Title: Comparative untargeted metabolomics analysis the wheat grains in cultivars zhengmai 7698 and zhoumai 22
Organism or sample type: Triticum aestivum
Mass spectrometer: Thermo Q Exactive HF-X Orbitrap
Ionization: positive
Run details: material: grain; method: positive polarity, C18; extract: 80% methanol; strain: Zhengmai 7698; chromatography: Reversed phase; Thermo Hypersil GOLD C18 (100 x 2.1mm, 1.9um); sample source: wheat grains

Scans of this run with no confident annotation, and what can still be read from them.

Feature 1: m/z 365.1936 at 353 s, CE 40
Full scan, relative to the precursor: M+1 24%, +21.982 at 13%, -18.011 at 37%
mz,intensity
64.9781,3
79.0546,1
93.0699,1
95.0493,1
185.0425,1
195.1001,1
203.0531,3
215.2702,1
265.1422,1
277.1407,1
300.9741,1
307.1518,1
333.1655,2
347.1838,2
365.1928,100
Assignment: C18H30NaO6+; most likely C18H30O6 as [M+Na]+. No structure assigned. (p = 0.89).
Peaks: 79.0546 C6H7+ | 93.0699 C7H9+ | 95.0493 C6H7O+ | 185.0425 C6H10NaO5+ (C12H20O lost) | 195.1001 C9H16NaO3+ (C9H14O3 lost) | 203.0531 C6H12NaO6+ (C12H18 lost) | 265.1422 C13H22NaO4+ (C5H8O2 lost) | 277.1407 C14H22NaO4+ (C4H8O2 lost) | 307.1518 C15H24NaO5+ (C3H6O lost) | 347.1838 C18H28NaO5+ (H2O lost) | 365.1928 C18H30NaO6+ precursor

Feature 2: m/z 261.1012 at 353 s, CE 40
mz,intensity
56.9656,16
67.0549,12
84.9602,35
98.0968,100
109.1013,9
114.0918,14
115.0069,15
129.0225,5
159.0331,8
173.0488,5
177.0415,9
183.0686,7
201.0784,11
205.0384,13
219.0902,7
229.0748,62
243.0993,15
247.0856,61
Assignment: Precursor loses CH4O to 229.0748. Low-mass fragments fit 114.0918 C6H12NO+, 109.1013 C8H13+, 98.0968 C6H12N+, 67.0549 C5H7+. No formula scored well. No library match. The spectrum may be mixed.

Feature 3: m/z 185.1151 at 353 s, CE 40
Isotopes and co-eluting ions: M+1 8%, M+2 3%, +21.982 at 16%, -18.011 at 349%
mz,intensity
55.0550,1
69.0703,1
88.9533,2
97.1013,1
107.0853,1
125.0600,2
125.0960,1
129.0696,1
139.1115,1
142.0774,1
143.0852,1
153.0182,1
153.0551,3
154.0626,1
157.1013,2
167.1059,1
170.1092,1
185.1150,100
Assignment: Precursor loses H2O to 167.1059. Low-mass fragments fit 125.0600 C7H9O2+, 107.0853 C8H11+. No formula scored well. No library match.

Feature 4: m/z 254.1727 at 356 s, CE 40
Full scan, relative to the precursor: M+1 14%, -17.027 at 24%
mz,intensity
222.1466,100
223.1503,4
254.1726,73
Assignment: Ion formula probably C12H25NNaO3+. This ion alone may not settle the call. (p = 0.90).
Peaks: 222.1466 C11H21NNaO2+ (CH4O lost) | 254.1726 C12H25NNaO3+ precursor

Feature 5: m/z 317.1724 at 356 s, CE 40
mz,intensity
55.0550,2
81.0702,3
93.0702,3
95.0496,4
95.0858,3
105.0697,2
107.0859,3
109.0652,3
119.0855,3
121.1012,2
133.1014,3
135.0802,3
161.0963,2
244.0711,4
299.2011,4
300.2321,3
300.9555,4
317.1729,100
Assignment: Ion formula probably C17H26NaO4+. (p = 0.59) The spectrum may be mixed.
Peaks: 55.0550 C4H7+ | 81.0702 C6H9+ | 93.0702 C7H9+ | 95.0496 C6H7O+ | 95.0858 C7H11+ | 105.0697 C8H9+ | 107.0859 C8H11+ | 109.0652 C7H9O+ | 119.0855 C9H11+ (C8H15NaO4 lost) | 121.1012 C9H13+ (C8H13NaO4 lost) | 133.1014 C10H13+ (C7H13NaO4 lost) | 135.0802 C9H11O+ (C8H15NaO3 lost) | 161.0963 C11H13O+ (C6H13NaO3 lost) | 317.1729 C17H26NaO4+ precursor

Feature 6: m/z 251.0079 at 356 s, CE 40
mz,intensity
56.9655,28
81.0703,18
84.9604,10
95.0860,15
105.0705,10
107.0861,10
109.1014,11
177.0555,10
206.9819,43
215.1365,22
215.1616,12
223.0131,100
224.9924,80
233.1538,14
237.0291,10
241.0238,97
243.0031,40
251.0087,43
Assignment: Precursor loses CO to 223.0131. No formula scored well. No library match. The spectrum may be mixed.

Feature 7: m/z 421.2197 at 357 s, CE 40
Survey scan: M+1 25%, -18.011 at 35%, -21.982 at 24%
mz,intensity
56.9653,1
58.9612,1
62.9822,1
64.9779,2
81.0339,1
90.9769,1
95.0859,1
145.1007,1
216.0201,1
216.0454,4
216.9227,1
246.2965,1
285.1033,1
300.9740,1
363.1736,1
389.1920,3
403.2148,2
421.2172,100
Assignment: Low-mass fragments fit 95.0859 C7H11+, 81.0339 C5H5O+. No formula scored well. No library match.

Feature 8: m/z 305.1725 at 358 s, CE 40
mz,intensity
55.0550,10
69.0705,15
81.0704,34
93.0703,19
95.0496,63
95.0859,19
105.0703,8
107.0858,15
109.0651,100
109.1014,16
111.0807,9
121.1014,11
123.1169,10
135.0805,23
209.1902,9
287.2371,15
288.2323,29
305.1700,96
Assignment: Low-mass fragments fit 123.1169 C9H15+, 121.1014 C9H13+, 111.0807 C7H11O+, 109.1014 C8H13+, 109.0651 C7H9O+, 107.0858 C8H11+, 105.0703 C8H9+, 95.0859 C7H11+, 95.0496 C6H7O+, 93.0703 C7H9+, 81.0704 C6H9+, 69.0705 C5H9+, 55.0550 C4H7+. Candidate ion formulas, none certain: C16H26NaO4+ 0.31. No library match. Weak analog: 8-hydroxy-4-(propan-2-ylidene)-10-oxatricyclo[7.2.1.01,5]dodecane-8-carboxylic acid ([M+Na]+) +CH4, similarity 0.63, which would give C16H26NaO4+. The spectrum may be mixed.
